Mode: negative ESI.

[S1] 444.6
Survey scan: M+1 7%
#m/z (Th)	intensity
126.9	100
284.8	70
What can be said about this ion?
Likely inorganic or metal-containing ion. This scan alone may not settle the call. Confidence 0.78. It comes off at 5.3 min.

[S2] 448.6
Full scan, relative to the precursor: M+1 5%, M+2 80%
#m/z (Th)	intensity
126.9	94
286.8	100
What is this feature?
Likely inorganic or metal-containing ion. This scan alone may not settle the call. Confidence 0.78. It comes off at 5.3 min.

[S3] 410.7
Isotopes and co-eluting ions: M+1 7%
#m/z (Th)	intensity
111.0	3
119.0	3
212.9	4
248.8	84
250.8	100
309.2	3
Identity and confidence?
Likely inorganic or metal-containing ion. This scan alone may not settle the call. Confidence 0.78. It comes off at 5.2 min.

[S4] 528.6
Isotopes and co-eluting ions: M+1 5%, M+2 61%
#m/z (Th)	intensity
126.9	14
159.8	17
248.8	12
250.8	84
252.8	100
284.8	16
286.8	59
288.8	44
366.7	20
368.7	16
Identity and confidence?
Likely inorganic or metal-containing ion. This scan alone may not settle the call. Confidence 0.78. It comes off at 6.1 min.

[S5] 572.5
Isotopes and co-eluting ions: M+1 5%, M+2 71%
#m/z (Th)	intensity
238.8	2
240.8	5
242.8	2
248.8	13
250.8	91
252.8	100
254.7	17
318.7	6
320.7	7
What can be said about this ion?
Likely inorganic or metal-containing ion. This scan alone may not settle the call. Confidence 0.78. It comes off at 6.2 min.

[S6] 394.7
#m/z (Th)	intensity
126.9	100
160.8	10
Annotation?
Likely inorganic or metal-containing ion. This scan alone may not settle the call. Confidence 0.78. It comes off at 5.3 min.

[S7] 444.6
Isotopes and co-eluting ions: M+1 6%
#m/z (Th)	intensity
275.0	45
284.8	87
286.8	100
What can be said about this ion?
Likely inorganic or metal-containing ion. This scan alone may not settle the call. Confidence 0.78. It comes off at 5.3 min.

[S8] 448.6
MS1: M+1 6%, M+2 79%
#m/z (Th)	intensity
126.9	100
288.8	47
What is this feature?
Likely inorganic or metal-containing ion. This scan alone may not settle the call. Confidence 0.78. It comes off at 5.2 min.

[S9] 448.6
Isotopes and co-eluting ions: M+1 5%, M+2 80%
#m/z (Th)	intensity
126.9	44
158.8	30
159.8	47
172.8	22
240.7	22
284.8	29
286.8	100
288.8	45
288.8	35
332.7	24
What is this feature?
Likely inorganic or metal-containing ion. This scan alone may not settle the call. Confidence 0.78. It comes off at 5.4 min.

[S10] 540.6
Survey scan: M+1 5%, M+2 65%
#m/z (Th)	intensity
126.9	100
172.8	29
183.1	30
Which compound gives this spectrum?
Likely inorganic or metal-containing ion. This scan alone may not settle the call. Confidence 0.78. It comes off at 5.8 min.

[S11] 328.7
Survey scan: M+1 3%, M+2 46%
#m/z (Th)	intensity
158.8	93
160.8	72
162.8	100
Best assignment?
Likely inorganic or metal-containing ion. This scan alone may not settle the call. Confidence 0.78. It comes off at 5.1 min.

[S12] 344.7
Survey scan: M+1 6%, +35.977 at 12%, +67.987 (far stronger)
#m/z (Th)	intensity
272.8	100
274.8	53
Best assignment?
Likely inorganic or metal-containing ion. This scan alone may not settle the call. Confidence 0.78. It comes off at 5.2 min.

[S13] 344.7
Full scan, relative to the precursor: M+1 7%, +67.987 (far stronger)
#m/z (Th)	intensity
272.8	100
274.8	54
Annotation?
Likely inorganic or metal-containing ion. This scan alone may not settle the call. Confidence 0.78. It comes off at 5.2 min.

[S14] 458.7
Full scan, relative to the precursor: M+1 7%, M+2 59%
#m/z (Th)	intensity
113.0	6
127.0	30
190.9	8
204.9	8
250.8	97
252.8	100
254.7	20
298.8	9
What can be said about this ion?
Likely inorganic or metal-containing ion. This scan alone may not settle the call. Confidence 0.78. It comes off at 5.3 min.

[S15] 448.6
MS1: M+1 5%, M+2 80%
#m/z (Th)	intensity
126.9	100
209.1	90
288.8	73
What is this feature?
Likely inorganic or metal-containing ion. This scan alone may not settle the call. Confidence 0.78. It comes off at 5.2 min.

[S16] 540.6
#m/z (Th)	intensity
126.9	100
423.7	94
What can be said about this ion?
Likely inorganic or metal-containing ion. This scan alone may not settle the call. Confidence 0.78. It comes off at 5.7 min.

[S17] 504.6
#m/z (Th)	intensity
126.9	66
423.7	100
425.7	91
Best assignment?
Likely inorganic or metal-containing ion. This scan alone may not settle the call. Confidence 0.78. It comes off at 5.3 min.

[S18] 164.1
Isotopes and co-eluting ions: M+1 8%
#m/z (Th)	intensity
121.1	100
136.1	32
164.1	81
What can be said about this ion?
Likely formula C9H11NO2 ([M-H]-, ion C9H10NO2-). This scan alone may not settle the call. Confidence 0.92. It comes off at 5.5 min.

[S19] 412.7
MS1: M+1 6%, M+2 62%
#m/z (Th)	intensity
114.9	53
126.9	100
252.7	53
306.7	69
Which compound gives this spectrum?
Likely inorganic or metal-containing ion. This scan alone may not settle the call. Confidence 0.78. It comes off at 6.2 min.

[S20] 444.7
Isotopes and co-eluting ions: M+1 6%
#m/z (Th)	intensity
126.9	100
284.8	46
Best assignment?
Likely inorganic or metal-containing ion. This scan alone may not settle the call. Confidence 0.78. It comes off at 5.4 min.

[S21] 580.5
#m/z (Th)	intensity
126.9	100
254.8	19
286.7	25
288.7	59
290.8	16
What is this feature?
Likely inorganic or metal-containing ion. This scan alone may not settle the call. Confidence 0.78. It comes off at 6.1 min.

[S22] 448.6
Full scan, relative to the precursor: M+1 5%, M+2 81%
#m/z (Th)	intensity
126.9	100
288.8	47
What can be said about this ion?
Likely inorganic or metal-containing ion. This scan alone may not settle the call. Confidence 0.78. It comes off at 5.1 min.

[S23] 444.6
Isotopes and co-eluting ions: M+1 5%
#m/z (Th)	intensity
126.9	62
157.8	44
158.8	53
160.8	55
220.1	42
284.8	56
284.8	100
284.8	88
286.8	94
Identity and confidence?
Likely inorganic or metal-containing ion. This scan alone may not settle the call. Confidence 0.78. It comes off at 5.4 min.

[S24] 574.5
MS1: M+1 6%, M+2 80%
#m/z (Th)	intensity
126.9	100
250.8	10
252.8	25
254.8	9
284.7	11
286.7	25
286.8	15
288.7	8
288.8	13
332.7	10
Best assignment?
Tentative composition C34H72NO5-. This scan alone may not settle the call. It comes off at 6.1 min.

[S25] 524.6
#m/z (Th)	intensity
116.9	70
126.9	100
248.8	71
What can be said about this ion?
Likely inorganic or metal-containing ion. This scan alone may not settle the call. Confidence 0.78. It comes off at 5.9 min.

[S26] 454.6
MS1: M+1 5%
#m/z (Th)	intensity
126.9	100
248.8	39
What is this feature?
Likely inorganic or metal-containing ion. This scan alone may not settle the call. Confidence 0.78. It comes off at 5.4 min.

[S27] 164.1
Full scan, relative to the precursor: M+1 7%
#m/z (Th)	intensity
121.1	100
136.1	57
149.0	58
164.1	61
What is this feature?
Likely formula C9H11NO2 ([M-H]-, ion C9H10NO2-). This scan alone may not settle the call. Confidence 0.92. It comes off at 5.5 min.

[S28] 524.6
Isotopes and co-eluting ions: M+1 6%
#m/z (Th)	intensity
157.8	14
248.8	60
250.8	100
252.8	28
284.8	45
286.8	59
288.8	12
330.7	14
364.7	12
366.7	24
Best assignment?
Likely inorganic or metal-containing ion. This scan alone may not settle the call. Confidence 0.78. It comes off at 6.1 min.

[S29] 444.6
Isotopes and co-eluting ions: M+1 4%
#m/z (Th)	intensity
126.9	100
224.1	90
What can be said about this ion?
Likely inorganic or metal-containing ion. This scan alone may not settle the call. Confidence 0.78. It comes off at 5.2 min.

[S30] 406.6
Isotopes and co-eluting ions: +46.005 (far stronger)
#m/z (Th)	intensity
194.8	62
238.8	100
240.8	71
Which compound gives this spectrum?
Likely inorganic or metal-containing ion. This scan alone may not settle the call. Confidence 0.78. It comes off at 5.3 min.

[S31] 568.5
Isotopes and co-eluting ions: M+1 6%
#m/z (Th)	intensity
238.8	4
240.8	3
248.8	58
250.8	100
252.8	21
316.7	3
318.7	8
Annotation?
Likely inorganic or metal-containing ion. This scan alone may not settle the call. Confidence 0.78. It comes off at 6.2 min.

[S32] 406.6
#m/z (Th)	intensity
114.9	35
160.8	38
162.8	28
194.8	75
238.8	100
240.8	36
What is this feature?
Likely inorganic or metal-containing ion. This scan alone may not settle the call. Confidence 0.78. The spectrum may be mixed. It comes off at 5.3 min.

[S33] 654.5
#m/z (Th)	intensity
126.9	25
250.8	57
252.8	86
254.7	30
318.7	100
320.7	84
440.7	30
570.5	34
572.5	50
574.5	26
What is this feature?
Likely inorganic or metal-containing ion. This scan alone may not settle the call. Confidence 0.78. It comes off at 6.2 min.

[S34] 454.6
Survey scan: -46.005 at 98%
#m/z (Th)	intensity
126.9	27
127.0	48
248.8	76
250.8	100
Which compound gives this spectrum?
Likely inorganic or metal-containing ion. This scan alone may not settle the call. Confidence 0.78. It comes off at 5.3 min.

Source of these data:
Species: Asparagopsis taxiformis
MS platform: Bruker timsTOF
Extract: crude extract
Time: Summer
Material: gametophyte thalli
Sampling year: 2022
This injection: month: 6; chromatography: Reversed phase; Phenomenex Kinetex C18 (50 x 2.1mm,1.7um)
Title: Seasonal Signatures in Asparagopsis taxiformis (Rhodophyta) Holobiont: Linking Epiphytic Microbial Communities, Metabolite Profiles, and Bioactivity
